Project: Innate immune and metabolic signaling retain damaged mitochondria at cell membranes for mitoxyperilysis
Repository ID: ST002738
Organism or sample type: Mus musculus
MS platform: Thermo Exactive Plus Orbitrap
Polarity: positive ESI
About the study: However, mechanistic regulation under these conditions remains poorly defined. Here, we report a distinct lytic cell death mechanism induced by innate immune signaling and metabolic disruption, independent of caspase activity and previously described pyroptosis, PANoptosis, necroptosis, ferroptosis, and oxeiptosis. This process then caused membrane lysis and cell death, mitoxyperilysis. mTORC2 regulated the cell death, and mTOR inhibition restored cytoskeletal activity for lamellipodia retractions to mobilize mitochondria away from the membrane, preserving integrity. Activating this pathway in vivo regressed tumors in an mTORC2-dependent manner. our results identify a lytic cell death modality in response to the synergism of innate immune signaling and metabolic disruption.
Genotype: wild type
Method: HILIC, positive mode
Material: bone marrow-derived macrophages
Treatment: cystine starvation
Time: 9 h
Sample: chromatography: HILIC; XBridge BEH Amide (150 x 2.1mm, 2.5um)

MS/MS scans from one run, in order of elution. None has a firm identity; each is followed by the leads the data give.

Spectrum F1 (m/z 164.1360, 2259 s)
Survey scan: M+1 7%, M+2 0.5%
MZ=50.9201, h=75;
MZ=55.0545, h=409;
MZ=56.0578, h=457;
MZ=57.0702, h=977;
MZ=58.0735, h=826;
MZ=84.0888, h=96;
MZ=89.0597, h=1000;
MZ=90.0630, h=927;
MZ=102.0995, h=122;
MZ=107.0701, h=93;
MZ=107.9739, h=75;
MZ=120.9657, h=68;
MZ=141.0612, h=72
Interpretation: No formula scored well. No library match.

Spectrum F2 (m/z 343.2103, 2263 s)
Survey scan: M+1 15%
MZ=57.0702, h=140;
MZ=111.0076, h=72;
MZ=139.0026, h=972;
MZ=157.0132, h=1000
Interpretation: [M+H]+ of C18H30O6; a weak lead is tributyl (Z)-prop-1-ene-1,2,3-tricarboxylate, CCCCOC(=O)C=C(CC(=O)OCCCC)C(=O)OCCCC or something close to it. Likely class: Carboxylic acids and derivatives. Confidence 0.53.
Peaks: 57.0702 = C4H9+; 111.0076 = C5H3O3+; 157.0132 = C6H5O5+

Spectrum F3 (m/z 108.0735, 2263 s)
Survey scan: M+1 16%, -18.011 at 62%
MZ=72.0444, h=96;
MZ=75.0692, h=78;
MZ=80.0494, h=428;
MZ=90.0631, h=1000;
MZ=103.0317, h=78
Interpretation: Ion formula probably C4H11O3+. What was isolated is the M+1 isotope of that ion.

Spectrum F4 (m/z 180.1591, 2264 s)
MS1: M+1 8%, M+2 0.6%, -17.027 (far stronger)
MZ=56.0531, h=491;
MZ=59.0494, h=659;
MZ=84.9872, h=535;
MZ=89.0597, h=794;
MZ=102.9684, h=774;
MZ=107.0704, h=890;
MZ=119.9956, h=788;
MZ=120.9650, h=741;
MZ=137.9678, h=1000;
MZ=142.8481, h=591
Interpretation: Reads as inorganic or metal-containing ion. This scan alone may not settle the call. Confidence 0.78.

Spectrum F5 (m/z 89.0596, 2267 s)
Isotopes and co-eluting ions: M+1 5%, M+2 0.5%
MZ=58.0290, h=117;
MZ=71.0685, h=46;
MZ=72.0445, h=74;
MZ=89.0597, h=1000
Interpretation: Ion formula probably C4H9O2+. This ion alone may not settle the call.

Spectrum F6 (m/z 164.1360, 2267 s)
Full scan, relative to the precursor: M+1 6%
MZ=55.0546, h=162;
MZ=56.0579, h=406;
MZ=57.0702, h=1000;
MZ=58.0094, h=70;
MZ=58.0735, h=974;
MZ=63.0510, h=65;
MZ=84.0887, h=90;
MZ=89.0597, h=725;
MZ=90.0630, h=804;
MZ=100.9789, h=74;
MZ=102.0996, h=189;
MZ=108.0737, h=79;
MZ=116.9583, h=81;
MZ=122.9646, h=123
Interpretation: No formula scored well. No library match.

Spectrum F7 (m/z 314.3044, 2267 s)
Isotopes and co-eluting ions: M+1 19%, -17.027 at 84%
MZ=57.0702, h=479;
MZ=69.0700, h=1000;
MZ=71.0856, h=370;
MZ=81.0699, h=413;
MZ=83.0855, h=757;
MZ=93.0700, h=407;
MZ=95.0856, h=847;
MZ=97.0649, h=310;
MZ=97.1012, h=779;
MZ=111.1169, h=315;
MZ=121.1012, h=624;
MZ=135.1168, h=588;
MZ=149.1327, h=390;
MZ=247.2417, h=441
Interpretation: Likely formula C19H36O2 ([M+NH4]+, ion C19H40NO2+). Likely class: Fatty Acyls. Confidence 0.72.
Peaks: 57.0702 = C4H9+; 69.0700 = C5H9+; 71.0856 = C5H11+; 81.0699 = C6H9+; 83.0855 = C6H11+; 93.0700 = C7H9+; 95.0856 = C7H11+; 97.0649 = C6H9O+; 97.1012 = C7H13+; 111.1169 = C8H15+; 121.1012 = C9H13+; 135.1168 = C10H15+; 149.1327 = C11H17+; 247.2417 = C18H31+

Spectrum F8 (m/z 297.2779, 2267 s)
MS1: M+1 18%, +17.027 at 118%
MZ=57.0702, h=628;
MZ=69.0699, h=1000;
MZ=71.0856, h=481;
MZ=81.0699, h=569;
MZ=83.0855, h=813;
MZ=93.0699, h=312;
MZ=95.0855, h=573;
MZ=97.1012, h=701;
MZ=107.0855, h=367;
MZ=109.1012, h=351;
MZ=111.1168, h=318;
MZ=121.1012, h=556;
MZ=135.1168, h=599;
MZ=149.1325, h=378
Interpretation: A weak lead: FA 18:1 methyl ester, C19H36O2, [M+H]+. Confidence 0.65.
Peaks: 57.0702 = C4H9+; 69.0699 = C5H9+; 71.0856 = C5H11+; 81.0699 = C6H9+; 83.0855 = C6H11+; 93.0699 = C7H9+; 95.0855 = C7H11+; 97.1012 = C7H13+; 107.0855 = C8H11+; 109.1012 = C8H13+; 111.1168 = C8H15+; 121.1012 = C9H13+; 135.1168 = C10H15+; 149.1325 = C11H17+

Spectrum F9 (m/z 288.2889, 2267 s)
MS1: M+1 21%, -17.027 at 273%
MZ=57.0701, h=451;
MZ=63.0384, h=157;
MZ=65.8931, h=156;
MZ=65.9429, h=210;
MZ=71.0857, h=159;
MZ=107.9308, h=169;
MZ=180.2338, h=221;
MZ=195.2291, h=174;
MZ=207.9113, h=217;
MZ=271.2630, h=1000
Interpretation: Likely formula C17H34O2 ([M+NH4]+, ion C17H38NO2+). Likely class: Fatty Acyls. Confidence 0.70.
Candidates for C17H34O2 [M+NH4]+, with the chance of each: FA 17:0, CCCCCCCCCCCCCCCCC(=O)O: 47%; 2,7-dimethylpentadecanoic acid, CCCCCCCCC(C)CCCCC(C)C(=O)O: 3%; other: 50%
Peaks: 57.0701 = C4H9+; 71.0857 = C5H11+; 271.2630 = C17H35O2+

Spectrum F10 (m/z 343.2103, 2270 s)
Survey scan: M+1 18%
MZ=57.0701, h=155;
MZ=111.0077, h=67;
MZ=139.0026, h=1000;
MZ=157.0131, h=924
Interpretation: [M+H]+ of C18H30O6; a weak lead is tributyl (Z)-prop-1-ene-1,2,3-tricarboxylate, CCCCOC(=O)C=C(CC(=O)OCCCC)C(=O)OCCCC or something close to it. Likely class: Carboxylic acids and derivatives. Confidence 0.53.
Peaks: 57.0701 = C4H9+; 111.0077 = C5H3O3+; 157.0131 = C6H5O5+

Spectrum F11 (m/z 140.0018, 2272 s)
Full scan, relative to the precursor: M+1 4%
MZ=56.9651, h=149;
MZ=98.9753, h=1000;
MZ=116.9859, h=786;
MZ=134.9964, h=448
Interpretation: Reads as inorganic or metal-containing ion. Confidence 0.80.

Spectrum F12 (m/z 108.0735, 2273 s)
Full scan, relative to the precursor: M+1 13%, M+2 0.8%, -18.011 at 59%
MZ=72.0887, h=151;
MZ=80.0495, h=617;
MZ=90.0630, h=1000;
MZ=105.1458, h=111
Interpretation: Ion formula probably C4H11O3+. What was isolated is the M+1 isotope of that ion.

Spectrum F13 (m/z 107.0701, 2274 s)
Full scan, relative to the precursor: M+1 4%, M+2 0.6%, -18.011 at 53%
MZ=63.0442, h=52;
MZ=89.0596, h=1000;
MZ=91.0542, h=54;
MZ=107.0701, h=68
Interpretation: Likely Diethylene glycol, OCCOCCO (C4H10O3, [M+H]+). Likely class: Organooxygen compounds. Confidence 0.70.
Candidates for C4H10O3 [M+H]+, with the chance of each: Diethylene glycol, OCCOCCO: 70%; other: 30%
Peaks: 63.0442 = C2H7O2+; 89.0596 = C4H9O2+; 107.0701 = C4H11O3+ precursor

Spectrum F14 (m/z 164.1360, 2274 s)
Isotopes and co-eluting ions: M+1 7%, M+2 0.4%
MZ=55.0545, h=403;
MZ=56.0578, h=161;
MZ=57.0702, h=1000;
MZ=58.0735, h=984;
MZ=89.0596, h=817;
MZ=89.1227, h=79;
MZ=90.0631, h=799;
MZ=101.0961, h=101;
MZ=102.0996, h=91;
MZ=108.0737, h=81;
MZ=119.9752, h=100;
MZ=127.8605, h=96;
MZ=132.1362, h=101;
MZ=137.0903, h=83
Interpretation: No formula scored well. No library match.

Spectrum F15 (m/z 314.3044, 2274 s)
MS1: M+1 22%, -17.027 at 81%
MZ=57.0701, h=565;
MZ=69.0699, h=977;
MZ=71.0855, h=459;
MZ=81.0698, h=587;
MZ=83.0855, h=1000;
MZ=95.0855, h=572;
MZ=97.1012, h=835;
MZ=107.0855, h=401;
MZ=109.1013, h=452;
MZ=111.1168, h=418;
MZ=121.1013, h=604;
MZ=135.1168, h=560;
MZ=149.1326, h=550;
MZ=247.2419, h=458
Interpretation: Likely formula C19H36O2 ([M+NH4]+, ion C19H40NO2+). Likely class: Fatty Acyls. Confidence 0.72.
Peaks: 57.0701 = C4H9+; 69.0699 = C5H9+; 71.0855 = C5H11+; 81.0698 = C6H9+; 83.0855 = C6H11+; 95.0855 = C7H11+; 97.1012 = C7H13+; 107.0855 = C8H11+; 109.1013 = C8H13+; 111.1168 = C8H15+; 121.1013 = C9H13+; 135.1168 = C10H15+; 149.1326 = C11H17+; 247.2419 = C18H31+

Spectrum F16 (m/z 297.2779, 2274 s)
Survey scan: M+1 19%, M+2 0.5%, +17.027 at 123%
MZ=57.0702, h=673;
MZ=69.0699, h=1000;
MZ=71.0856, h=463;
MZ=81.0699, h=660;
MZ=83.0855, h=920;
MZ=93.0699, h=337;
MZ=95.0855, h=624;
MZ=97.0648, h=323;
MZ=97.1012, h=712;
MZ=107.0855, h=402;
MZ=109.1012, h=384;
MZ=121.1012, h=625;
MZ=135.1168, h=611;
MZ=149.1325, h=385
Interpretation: A weak lead: FA 18:1 methyl ester, C19H36O2, [M+H]+. Confidence 0.65.
Peaks: 57.0702 = C4H9+; 69.0699 = C5H9+; 71.0856 = C5H11+; 81.0699 = C6H9+; 83.0855 = C6H11+; 93.0699 = C7H9+; 95.0855 = C7H11+; 97.0648 = C6H9O+; 97.1012 = C7H13+; 107.0855 = C8H11+; 109.1012 = C8H13+; 121.1012 = C9H13+; 135.1168 = C10H15+; 149.1325 = C11H17+

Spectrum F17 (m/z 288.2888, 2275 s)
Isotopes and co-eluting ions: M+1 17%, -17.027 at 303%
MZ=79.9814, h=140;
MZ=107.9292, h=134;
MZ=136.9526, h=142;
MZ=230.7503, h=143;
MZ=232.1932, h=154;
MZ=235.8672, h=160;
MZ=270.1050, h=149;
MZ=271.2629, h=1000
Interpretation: Ion formula C17H38NO2+; adduct and structure open.

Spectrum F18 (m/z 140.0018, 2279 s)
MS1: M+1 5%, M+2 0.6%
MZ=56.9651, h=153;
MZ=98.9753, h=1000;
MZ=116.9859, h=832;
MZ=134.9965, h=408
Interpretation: Reads as inorganic or metal-containing ion. Confidence 0.80.

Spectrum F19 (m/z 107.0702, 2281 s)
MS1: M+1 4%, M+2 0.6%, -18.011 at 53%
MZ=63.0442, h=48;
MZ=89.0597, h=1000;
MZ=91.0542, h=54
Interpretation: Likely Diethylene glycol, OCCOCCO (C4H10O3, [M+H]+). Likely class: Organooxygen compounds. Confidence 0.71.
Candidates for C4H10O3 [M+H]+, with the chance of each: Diethylene glycol, OCCOCCO: 71%; other: 29%
Peaks: 63.0442 = C2H7O2+; 89.0597 = C4H9O2+

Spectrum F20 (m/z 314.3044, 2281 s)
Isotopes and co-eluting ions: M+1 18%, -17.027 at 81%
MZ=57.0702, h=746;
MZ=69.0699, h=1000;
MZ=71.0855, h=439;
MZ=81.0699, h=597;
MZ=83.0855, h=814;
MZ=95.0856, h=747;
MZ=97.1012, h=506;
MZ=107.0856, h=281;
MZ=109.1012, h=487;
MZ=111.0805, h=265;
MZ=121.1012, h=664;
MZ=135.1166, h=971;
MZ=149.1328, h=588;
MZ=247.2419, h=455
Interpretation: Likely formula C19H36O2 ([M+NH4]+, ion C19H40NO2+). Likely class: Fatty Acyls. Confidence 0.71.
Peaks: 57.0702 = C4H9+; 69.0699 = C5H9+; 71.0855 = C5H11+; 81.0699 = C6H9+; 83.0855 = C6H11+; 95.0856 = C7H11+; 97.1012 = C7H13+; 107.0856 = C8H11+; 109.1012 = C8H13+; 111.0805 = C7H11O+; 121.1012 = C9H13+; 135.1166 = C10H15+; 149.1328 = C11H17+; 247.2419 = C18H31+

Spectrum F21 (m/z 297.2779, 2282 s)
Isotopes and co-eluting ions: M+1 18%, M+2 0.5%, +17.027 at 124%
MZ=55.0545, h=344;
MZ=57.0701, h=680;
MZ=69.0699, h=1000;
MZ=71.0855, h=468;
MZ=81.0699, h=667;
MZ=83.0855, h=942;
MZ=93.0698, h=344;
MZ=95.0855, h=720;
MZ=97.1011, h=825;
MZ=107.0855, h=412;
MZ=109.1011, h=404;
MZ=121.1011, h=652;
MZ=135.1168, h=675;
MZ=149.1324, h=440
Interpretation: A weak lead: FA 18:1 methyl ester, C19H36O2, [M+H]+. Confidence 0.65.
Peaks: 55.0545 = C4H7+; 57.0701 = C4H9+; 69.0699 = C5H9+; 71.0855 = C5H11+; 81.0699 = C6H9+; 83.0855 = C6H11+; 93.0698 = C7H9+; 95.0855 = C7H11+; 97.1011 = C7H13+; 107.0855 = C8H11+; 109.1011 = C8H13+; 121.1011 = C9H13+; 135.1168 = C10H15+; 149.1324 = C11H17+

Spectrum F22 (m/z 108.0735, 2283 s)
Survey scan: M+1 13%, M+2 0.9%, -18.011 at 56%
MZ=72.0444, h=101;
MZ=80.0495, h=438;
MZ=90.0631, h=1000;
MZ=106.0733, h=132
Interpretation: Ion formula probably C4H11O3+. What was isolated is the M+1 isotope of that ion.

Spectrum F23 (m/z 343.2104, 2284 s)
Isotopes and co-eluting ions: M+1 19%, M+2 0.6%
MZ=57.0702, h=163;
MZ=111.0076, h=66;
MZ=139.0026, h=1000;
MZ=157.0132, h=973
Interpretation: [M+H]+ of C18H30O6; a weak lead is tributyl (Z)-prop-1-ene-1,2,3-tricarboxylate, CCCCOC(=O)C=C(CC(=O)OCCCC)C(=O)OCCCC or something close to it. Likely class: Carboxylic acids and derivatives. Confidence 0.53.
Peaks: 57.0702 = C4H9+; 111.0076 = C5H3O3+; 157.0132 = C6H5O5+

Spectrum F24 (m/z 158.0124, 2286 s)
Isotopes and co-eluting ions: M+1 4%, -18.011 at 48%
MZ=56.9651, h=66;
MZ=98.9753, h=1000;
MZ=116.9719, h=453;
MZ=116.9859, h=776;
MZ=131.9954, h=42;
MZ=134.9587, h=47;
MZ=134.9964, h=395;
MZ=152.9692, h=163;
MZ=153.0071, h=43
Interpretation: Reads as inorganic or metal-containing ion. Confidence 0.80.

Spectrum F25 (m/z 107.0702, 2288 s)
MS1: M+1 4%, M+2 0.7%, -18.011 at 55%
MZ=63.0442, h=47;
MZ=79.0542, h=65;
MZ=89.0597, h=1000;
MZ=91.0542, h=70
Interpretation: Likely Diethylene glycol, OCCOCCO (C4H10O3, [M+H]+). Likely class: Organooxygen compounds. Confidence 0.71.
Candidates for C4H10O3 [M+H]+, with the chance of each: Diethylene glycol, OCCOCCO: 71%; other: 29%
Peaks: 63.0442 = C2H7O2+; 89.0597 = C4H9O2+

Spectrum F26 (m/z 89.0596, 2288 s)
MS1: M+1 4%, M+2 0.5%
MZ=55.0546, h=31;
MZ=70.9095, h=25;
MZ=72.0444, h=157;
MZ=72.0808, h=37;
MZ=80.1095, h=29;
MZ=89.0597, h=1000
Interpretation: Ion formula probably C4H9O2+.

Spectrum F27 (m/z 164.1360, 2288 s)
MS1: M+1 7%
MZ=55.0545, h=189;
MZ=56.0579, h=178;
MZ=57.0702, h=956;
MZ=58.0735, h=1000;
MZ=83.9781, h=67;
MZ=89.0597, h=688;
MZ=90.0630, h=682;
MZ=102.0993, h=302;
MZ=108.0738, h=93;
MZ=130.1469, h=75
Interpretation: No formula scored well. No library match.

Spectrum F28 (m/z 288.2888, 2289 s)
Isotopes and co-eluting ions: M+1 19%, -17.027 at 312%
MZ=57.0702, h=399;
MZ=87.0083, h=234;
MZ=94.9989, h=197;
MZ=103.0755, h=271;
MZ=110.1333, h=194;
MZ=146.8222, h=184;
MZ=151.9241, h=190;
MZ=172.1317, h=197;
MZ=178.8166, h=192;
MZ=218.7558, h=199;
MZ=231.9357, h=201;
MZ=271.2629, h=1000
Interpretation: Ion formula C17H38NO2+; adduct and structure open.

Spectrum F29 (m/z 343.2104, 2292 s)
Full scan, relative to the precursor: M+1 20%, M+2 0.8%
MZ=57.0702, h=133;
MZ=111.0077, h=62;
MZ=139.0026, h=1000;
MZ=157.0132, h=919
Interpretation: [M+H]+ of C18H30O6; a weak lead is tributyl (Z)-prop-1-ene-1,2,3-tricarboxylate, CCCCOC(=O)C=C(CC(=O)OCCCC)C(=O)OCCCC or something close to it. Likely class: Carboxylic acids and derivatives. Confidence 0.53.
Peaks: 57.0702 = C4H9+; 111.0077 = C5H3O3+; 157.0132 = C6H5O5+
